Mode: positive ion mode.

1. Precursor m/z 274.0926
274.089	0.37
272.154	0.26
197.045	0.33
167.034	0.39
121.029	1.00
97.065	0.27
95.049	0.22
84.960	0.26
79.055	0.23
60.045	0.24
Ion formula probably C11H16NO7+. Eluted at 2.3 min.
Peak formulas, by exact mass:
- 60.045: C2H6NO+
- 79.055: C6H7+
- 95.049: C6H7O+
- 97.065: C6H9O+
- 121.029: C7H5O2+
- 167.034: C8H7O4+
- 197.045: C9H9O5+

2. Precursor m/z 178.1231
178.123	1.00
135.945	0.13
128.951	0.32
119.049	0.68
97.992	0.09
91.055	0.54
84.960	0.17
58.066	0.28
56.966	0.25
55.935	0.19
Ion formula probably C11H16NO+. Eluted at 2.2 min.
Peak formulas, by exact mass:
- 58.066: C3H8N+
- 91.055: C7H7+
- 119.049: C8H7O+
- 178.123: C11H16NO+ (precursor)

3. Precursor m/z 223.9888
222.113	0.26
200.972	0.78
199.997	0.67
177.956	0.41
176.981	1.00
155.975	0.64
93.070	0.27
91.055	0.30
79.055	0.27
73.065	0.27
Likely iron adduct ion: FeC8H7N3Na+. This scan alone may not settle the call. Eluted at 2.3 min.

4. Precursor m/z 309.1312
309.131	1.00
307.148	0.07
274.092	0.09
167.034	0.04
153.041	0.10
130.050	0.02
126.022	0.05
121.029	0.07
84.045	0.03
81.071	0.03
Ion formula probably C14H22NaO6+. This ion alone may not settle the call. Eluted at 2.3 min.

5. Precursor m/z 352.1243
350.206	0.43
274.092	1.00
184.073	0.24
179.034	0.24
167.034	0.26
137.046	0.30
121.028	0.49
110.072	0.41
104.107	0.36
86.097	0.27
Likely formula C13H21NO10 ([M+H]+, ion C13H22NO10+). This scan alone may not settle the call. Eluted at 2.3 min.
Peak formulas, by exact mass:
- 86.097: C5H12N+
- 104.107: C5H14NO+
- 121.028: C7H5O2+
- 167.034: C8H7O4+
- 179.034: C9H7O4+
- 184.073: C9H12O4+•
Ranked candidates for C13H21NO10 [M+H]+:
- N-Acetyl-9-O-acetylneuraminic acid, CC(=O)NC1C(O)CC(O)(C(=O)O)OC1C(O)C(O)COC(C)=O, p=9%
- CC(=O)NC1C(OC(C)=O)CC(O)(C(=O)O)OC1C(O)C(O)CO, p=3%
- none of these, p=88%

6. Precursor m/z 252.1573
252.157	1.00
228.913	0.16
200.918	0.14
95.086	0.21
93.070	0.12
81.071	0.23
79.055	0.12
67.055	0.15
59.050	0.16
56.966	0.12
Ion formula probably C12H23NNaO3+. This ion alone may not settle the call. Eluted at 2.3 min.
Peak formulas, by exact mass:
- 59.050: C3H7O+
- 67.055: C5H7+
- 79.055: C6H7+
- 81.071: C6H9+
- 93.070: C7H9+
- 95.086: C7H11+
- 252.157: C12H23NNaO3+ (precursor)

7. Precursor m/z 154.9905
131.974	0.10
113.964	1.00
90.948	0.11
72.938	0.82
Likely inorganic or metal-containing ion. Eluted at 2.3 min.

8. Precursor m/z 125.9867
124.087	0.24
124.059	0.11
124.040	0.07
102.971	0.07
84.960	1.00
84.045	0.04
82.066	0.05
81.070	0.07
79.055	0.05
No confident formula. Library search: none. Eluted at 2.3 min.

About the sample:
Organism or sample type: Mus musculus
Mass spectrometer: Q Exactive
Study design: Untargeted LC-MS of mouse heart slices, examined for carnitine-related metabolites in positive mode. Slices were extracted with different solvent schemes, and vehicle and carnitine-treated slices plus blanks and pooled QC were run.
Latitude and longitude as deposited: 35.19 N, 97.44 W
Material: heart slices
Extract: methanol-water (1:1)
Method: C8 column, positive mode, Q Exactive
Data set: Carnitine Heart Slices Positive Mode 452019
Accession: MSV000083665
